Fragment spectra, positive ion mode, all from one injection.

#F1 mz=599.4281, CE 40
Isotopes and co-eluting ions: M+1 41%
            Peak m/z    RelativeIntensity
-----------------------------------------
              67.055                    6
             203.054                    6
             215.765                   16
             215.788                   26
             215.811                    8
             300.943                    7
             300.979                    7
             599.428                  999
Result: The ion is C35H60NaO6+. This scan alone may not settle the call. Retention 10.3 min.

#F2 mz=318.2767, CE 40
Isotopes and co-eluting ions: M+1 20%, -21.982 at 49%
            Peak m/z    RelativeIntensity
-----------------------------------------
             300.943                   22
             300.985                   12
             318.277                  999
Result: The ion is C19H37NNaO+. Another ion of the same compound would help confirm this. Retention 10.3 min.

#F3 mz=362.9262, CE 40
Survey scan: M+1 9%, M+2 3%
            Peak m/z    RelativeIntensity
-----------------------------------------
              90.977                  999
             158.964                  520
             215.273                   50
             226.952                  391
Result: Reads as inorganic or metal-containing ion. Confidence 0.80. Retention 10.3 min.

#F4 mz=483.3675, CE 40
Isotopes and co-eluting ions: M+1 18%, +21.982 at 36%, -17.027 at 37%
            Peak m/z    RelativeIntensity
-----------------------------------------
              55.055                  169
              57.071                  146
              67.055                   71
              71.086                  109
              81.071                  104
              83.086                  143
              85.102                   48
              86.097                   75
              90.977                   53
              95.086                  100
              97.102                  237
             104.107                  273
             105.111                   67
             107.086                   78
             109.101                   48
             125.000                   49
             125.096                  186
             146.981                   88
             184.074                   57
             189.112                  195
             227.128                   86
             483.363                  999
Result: By mass alone: 125.096 C8H13O+, 109.101 C8H13+, 107.086 C8H11+, 104.107 C5H14NO+, 97.102 C7H13+, 95.086 C7H11+, 86.097 C5H12N+, 85.102 C6H13+, 83.086 C6H11+, 81.071 C6H9+, 71.086 C5H11+, 67.055 C5H7+, 57.071 C4H9+, 55.055 C4H7+. Often a marker: 104.107 (choline); isomers are possible. Retention 10.3 min.

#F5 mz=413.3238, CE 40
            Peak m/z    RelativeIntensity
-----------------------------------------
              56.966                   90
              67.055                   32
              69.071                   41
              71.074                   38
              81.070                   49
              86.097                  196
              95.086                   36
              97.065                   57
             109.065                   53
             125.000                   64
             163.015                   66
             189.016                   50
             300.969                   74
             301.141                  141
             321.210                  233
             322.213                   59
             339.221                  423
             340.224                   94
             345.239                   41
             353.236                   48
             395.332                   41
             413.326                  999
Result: By mass alone: 109.065 C7H9O+, 97.065 C6H9O+, 95.086 C7H11+, 86.097 C5H12N+, 81.070 C6H9+, 69.071 C5H9+, 67.055 C5H7+. The spectrum may be mixed. Retention 10.3 min.

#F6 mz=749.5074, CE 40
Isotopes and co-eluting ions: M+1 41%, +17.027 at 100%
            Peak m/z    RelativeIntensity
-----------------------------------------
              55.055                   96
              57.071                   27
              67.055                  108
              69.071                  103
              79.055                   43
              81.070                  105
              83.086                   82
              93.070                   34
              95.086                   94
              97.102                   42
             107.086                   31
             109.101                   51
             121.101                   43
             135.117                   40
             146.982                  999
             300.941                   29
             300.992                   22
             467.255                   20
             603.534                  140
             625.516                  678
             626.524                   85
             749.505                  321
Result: By mass alone: 109.101 C8H13+, 95.086 C7H11+, 83.086 C6H11+, 81.070 C6H9+, 69.071 C5H9+, 67.055 C5H7+, 55.055 C4H7+. Formula candidates: C41H75NaO8P+ 0.14. Retention 10.3 min.

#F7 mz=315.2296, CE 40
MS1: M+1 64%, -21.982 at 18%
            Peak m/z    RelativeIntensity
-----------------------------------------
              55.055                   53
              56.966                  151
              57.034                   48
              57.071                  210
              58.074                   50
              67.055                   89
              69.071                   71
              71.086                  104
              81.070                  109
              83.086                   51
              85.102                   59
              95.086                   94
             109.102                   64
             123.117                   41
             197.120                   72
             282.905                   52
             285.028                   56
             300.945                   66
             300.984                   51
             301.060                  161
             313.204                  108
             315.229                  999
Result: By mass alone: 123.117 C9H15+, 109.102 C8H13+, 95.086 C7H11+, 85.102 C6H13+, 83.086 C6H11+, 81.070 C6H9+, 71.086 C5H11+, 69.071 C5H9+, 67.055 C5H7+, 57.071 C4H9+, 57.034 C3H5O+, 55.055 C4H7+. Retention 10.3 min.

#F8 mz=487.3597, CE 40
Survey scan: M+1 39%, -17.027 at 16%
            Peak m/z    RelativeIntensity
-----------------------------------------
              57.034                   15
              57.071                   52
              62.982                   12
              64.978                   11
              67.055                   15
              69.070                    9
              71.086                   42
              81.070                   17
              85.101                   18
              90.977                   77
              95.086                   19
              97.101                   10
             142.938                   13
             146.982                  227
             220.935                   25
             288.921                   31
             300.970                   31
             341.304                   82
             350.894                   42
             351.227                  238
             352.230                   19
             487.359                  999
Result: Neutral losses: C6H10O4 to 341.304. By mass alone: 95.086 C7H11+, 85.101 C6H13+, 81.070 C6H9+, 71.086 C5H11+, 67.055 C5H7+, 57.071 C4H9+, 57.034 C3H5O+. Retention 10.3 min.

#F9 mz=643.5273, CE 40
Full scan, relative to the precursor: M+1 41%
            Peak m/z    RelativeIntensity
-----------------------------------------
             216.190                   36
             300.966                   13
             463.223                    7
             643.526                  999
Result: Tentative composition C39H72NaO5+. This scan alone may not settle the call. Retention 10.3 min.

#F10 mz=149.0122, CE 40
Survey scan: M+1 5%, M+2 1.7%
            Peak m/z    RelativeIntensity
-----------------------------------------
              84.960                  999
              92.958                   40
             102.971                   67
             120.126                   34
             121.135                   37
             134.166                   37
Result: Reads as inorganic or metal-containing ion. Confidence 0.65. Retention 10.3 min.

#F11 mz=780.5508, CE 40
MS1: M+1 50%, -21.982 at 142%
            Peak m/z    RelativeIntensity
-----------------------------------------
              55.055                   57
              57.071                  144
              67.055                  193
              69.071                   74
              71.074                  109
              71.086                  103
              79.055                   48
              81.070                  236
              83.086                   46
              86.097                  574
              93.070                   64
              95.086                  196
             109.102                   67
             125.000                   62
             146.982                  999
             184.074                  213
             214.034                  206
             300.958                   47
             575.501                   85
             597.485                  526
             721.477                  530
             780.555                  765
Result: Ion C42H80NNaO8P+, likely [M+Na]+ of C42H80NO8P; structure open. Likely class: Glycerophospholipids. Confidence 0.90. Retention 10.3 min.
Peaks:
  m/z 780.555 C42H80NNaO8P+ (precursor)
  m/z 721.477 C39H71NaO8P+ (C3H9N lost)
  m/z 575.501 C35H68NaO4+
  m/z 146.982 C2H5NaO4P+
  m/z 109.102 C8H13+
  m/z 95.086 C7H11+
  m/z 93.070 C7H9+
  m/z 86.097 C5H12N+
  m/z 83.086 C6H11+
  m/z 81.070 C6H9+
  m/z 79.055 C6H7+
  m/z 71.086 C5H11+
  m/z 69.071 C5H9+
  m/z 67.055 C5H7+
  m/z 57.071 C4H9+
  m/z 55.055 C4H7+

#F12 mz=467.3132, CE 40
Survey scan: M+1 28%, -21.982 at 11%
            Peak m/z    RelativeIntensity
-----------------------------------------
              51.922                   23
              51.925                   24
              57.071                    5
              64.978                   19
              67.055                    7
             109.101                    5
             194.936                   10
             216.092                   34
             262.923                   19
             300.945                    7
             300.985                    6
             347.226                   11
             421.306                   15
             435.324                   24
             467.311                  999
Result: By mass alone: 109.101 C8H13+, 67.055 C5H7+, 57.071 C4H9+. Retention 10.3 min.

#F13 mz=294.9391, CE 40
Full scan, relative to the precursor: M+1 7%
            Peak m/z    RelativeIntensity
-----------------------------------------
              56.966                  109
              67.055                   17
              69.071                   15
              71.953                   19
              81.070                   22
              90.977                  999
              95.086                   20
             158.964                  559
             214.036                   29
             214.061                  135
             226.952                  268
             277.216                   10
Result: Reads as inorganic or metal-containing ion. Confidence 0.80. Retention 10.3 min.

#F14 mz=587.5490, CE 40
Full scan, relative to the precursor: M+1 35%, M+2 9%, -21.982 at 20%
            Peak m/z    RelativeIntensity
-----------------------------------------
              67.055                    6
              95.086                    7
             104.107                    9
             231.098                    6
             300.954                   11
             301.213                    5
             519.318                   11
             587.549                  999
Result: The ion is C36H72N2NaO2+. Another ion of the same compound would help confirm this. Retention 10.3 min.

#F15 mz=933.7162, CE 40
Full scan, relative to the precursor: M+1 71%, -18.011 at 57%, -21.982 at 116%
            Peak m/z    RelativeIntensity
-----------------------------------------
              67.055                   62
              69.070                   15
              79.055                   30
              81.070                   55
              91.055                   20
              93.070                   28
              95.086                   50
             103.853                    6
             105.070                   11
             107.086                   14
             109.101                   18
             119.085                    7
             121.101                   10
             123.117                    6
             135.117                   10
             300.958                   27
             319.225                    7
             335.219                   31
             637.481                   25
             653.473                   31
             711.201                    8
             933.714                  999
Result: Tentative composition C57H98NaO8+. Retention 10.3 min.
Peaks:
  m/z 933.714 C57H98NaO8+ (precursor)
  m/z 637.481 C39H66NaO5+
  m/z 335.219 C18H32NaO4+
  m/z 319.225 C18H32NaO3+
  m/z 135.117 C10H15+
  m/z 123.117 C9H15+
  m/z 121.101 C9H13+
  m/z 119.085 C9H11+
  m/z 109.101 C8H13+
  m/z 107.086 C8H11+
  m/z 105.070 C8H9+
  m/z 95.086 C7H11+
  m/z 93.070 C7H9+
  m/z 91.055 C7H7+
  m/z 81.070 C6H9+
  m/z 79.055 C6H7+
  m/z 69.070 C5H9+
  m/z 67.055 C5H7+

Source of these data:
Organism or sample type: Triticum aestivum
Mass spectrometer: Thermo Q Exactive HF-X Orbitrap
Strain: Zhoumai 22
Material: grain
Extract: 80% methanol
Method: positive polarity, C18
Sample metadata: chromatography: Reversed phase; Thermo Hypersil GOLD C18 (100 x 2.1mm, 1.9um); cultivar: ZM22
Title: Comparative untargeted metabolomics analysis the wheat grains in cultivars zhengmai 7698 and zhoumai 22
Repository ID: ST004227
